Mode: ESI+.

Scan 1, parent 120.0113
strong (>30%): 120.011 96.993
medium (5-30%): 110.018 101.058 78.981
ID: Best ion formula, uncertain: C3H6NO2S+. Eluted at 0.9 min.

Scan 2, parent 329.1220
strong (>30%): 327.157 311.112 [C15H19O7+ (loss of H2O)]
medium (5-30%): 312.116 251.090 [C13H15O5+ (loss of C2H6O3)] 245.082 [C14H13O4+ (loss of CH8O4)] 233.081 [C13H13O4+ (loss of C2H8O4)] 221.082 [C12H13O4+ (loss of C3H8O4)] 215.068 [C13H11O3+ (loss of C2H10O5)] 203.069 [C12H11O3+ (loss of C3H10O5)] 191.070 [C11H11O3+ (loss of C4H10O5)] 177.055 [C10H9O3+ (loss of C5H12O5)] 169.063 [C12H9O+ (loss of C3H12O7)] 149.059 [C9H9O2+ (loss of C6H12O6)] 105.033 [C7H5O+]
ID: Best ion formula, uncertain: C15H21O8+. This scan alone may not settle the call. Eluted at 1.4 min.

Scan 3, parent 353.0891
strong (>30%): 293.070 249.061 [C9H13O8+ (loss of C7H4O)] 231.052 217.049 [C12H9O4+ (loss of C4H8O5)] 191.035 [C10H7O4+ (loss of C6H10O5)] 145.052 127.040 [C6H7O3+] 105.032 [C7H5O+] 105.018 [C3H5O4+] 87.007 [C3H3O3+] 85.028 [C4H5O2+]
medium (5-30%): 353.093 215.031 189.057
ID: Best ion formula, uncertain: C16H17O9+. Eluted at 1.3 min.

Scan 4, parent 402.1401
strong (>30%): 402.138 [C17H24NO10+ precursor] 298.087 280.080 [C13H14NO6+ (loss of C4H10O4)] 154.049 [C7H8NO3+]
medium (5-30%): 281.083 239.148 238.114 177.055 [C10H9O3+] 155.051 145.050 [C6H9O4+] 145.027 [C9H5O2+] 136.039 [C7H6NO2+] 133.083 121.063
ID: Ion C17H24NO10+, likely [M+H]+ of C17H23NO10; structure open. Eluted at 1.3 min.
Ranked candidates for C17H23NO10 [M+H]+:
- CC(C)(OC1OC(COC(=O)c2cc(N)ccc2O)C(O)C(O)C1O)C(=O)O (in silico), p=16%
- CC(CC(=O)O)OC1OC(COC(=O)c2cc(N)ccc2O)C(O)C(O)C1O (in silico), p=3%
- not listed, p=81%

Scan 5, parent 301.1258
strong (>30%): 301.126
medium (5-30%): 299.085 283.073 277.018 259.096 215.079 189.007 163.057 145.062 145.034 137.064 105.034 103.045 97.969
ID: Best ion formula, uncertain: C14H21O7+. This scan alone may not settle the call. Eluted at 1.3 min.

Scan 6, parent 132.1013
strong (>30%): 132.101 [C6H14NO2+ precursor] 86.097 [C5H12N+ (loss of CH2O2)]
medium (5-30%): 122.020 113.964 88.011 78.998
weak (<5%): 120.977
ID: Tentatively Leucine, CC(C)CC(N)C(=O)O or a related isomer (C6H13NO2, [M+H]+). Class: Carboxylic acids and derivatives. Eluted at 0.5 min.
Ranked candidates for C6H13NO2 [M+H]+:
- Leucine, CC(C)CC(N)C(=O)O, p=59%
- Isoleucine, CCC(C)C(N)C(=O)O, p=6%
- not listed, p=35%

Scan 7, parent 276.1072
strong (>30%): 276.107 [C11H18NO7+ precursor] 234.952 190.108 [C8H16NO4+ (loss of C3H2O3)] 144.101 [C7H14NO2+ (loss of C4H4O5)]
medium (5-30%): 267.005 258.096 [C11H16NO6+ (loss of H2O)] 240.089 198.068 177.051 145.107 130.087 [C6H12NO2+ (loss of C5H6O5)] 112.070 102.089 85.064 [C5H9O+ (loss of C6H9NO6)]
ID: Ion formula C11H18NO7+; adduct and structure open. This scan alone may not settle the call. Eluted at 1.4 min.

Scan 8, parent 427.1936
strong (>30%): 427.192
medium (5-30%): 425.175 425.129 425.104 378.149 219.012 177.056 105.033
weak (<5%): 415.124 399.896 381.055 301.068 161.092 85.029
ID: Best ion formula, uncertain: C21H31O9+. This scan alone may not settle the call. Eluted at 1.5 min.

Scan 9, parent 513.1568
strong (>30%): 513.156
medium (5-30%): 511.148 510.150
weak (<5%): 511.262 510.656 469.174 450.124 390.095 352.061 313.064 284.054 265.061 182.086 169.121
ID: Best ion formula, uncertain: C21H30NaO13+. This ion alone may not settle the call. Eluted at 1.4 min.

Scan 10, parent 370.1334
strong (>30%): 353.087 249.061 [C9H13O8+ (loss of C4H11NO3)] 231.050 217.046 206.046 [C10H8NO4+ (loss of C3H16O7)] 177.053 [C10H9O3+ (loss of C3H15NO8)] 145.048 [C6H9O4+] 127.039 [C6H7O3+] 105.015
medium (5-30%): 370.138 [C13H24NO11+ precursor] 195.063 159.028 [C6H7O5+] 109.028 [C6H5O2+] 85.028 [C4H5O2+]
ID: Ion formula C13H24NO11+; adduct and structure open. This scan alone may not settle the call. Eluted at 1.3 min.

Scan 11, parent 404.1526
strong (>30%): 404.154 [C16H23N5NaO6+ precursor]
medium (5-30%): 402.145 298.097 280.079 242.103 161.061 154.050 [C7H8NO3+]
weak (<5%): 349.426 321.066 291.943 257.028 [C9H6N4NaO4+ (loss of C7H17NO2)] 245.068 240.160 [C13H22NO3+ (loss of C3HN4NaO3)] 223.127
ID: Ion C16H23N5NaO6+, likely [M+Na]+ of C16H23N5O6; structure open. This ion alone may not settle the call. Eluted at 1.3 min.

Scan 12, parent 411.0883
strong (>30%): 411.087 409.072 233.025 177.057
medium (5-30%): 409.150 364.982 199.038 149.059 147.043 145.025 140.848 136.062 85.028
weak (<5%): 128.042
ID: Best ion formula, uncertain: C16H20NaO11+. This ion alone may not settle the call. Eluted at 1.5 min.

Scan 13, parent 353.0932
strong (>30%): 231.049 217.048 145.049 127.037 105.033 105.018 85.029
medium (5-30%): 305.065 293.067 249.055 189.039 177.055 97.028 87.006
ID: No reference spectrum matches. Formula: undetermined. Small ions: 105.018 C3H5O4+, 85.029 C4H5O2+. Eluted at 1.3 min.

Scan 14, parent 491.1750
strong (>30%): 311.113 [C15H19O7+ (loss of C6H12O6)] 308.113 236.092
medium (5-30%): 329.122 [C15H21O8+ (loss of C6H10O5)] 312.118 290.100 251.089 [C13H15O5+] 233.079 [C13H13O4+] 191.072 [C11H11O3+] 187.075 [C12H11O2+] 177.090 [C11H13O2+] 177.053 153.055 [C8H9O3+] 105.035
ID: Best ion formula, uncertain: C21H31O13+. Eluted at 1.4 min.

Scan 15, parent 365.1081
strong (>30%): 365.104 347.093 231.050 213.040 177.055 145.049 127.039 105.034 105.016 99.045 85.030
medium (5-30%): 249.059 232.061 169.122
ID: Ion formula C14H21O11+; adduct and structure open. Eluted at 1.4 min.

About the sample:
Sample origin: Citrus sinensis
Instrument: maXis 4G
Preparation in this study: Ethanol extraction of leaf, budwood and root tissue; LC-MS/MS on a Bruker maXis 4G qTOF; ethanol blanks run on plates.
Sample metadata: genotype: rootstock Sour Orange; extract: ethanol; disease rating: 1.5; setting: orchard grove; health: Survivor; material: Leaf; strain: Parson Brown scion
Study: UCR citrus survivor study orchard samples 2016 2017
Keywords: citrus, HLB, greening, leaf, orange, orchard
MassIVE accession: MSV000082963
